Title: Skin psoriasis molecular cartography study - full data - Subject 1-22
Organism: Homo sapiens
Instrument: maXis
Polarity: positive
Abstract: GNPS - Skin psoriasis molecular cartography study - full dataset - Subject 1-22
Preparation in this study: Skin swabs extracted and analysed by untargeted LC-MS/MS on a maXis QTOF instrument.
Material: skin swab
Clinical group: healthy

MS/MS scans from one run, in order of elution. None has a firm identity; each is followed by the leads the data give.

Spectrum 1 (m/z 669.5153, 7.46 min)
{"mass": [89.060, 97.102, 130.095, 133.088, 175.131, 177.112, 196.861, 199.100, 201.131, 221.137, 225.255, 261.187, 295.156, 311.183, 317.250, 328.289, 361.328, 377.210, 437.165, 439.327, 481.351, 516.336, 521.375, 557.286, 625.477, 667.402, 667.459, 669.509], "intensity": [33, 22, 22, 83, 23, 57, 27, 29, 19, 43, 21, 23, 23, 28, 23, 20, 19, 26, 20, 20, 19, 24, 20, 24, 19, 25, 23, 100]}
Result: Best ion formula, uncertain: C35H73O11+. Much of the strong signal is not assigned to this ion.

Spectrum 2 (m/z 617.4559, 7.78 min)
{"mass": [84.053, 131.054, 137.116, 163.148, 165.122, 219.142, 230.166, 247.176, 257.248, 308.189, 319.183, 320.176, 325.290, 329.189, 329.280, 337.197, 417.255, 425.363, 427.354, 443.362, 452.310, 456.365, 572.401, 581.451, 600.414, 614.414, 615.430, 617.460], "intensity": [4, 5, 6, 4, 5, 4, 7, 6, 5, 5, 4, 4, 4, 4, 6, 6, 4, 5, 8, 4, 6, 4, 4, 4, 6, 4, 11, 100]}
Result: Best ion formula, uncertain: C32H66NaO9+. Another ion of the same compound would help confirm this.

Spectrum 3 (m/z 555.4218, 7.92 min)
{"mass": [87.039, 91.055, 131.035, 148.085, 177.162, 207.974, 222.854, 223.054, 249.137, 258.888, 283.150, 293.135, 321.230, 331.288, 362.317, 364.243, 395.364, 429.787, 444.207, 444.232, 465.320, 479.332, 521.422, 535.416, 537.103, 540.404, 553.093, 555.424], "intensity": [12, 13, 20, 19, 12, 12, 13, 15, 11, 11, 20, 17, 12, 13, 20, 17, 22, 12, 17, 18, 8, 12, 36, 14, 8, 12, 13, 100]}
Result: Precursor loses HF to 535.416. By mass alone: 91.055 C7H7+. Possible markers: 91.055 (benzyl or tropylium). Formula: undetermined. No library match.
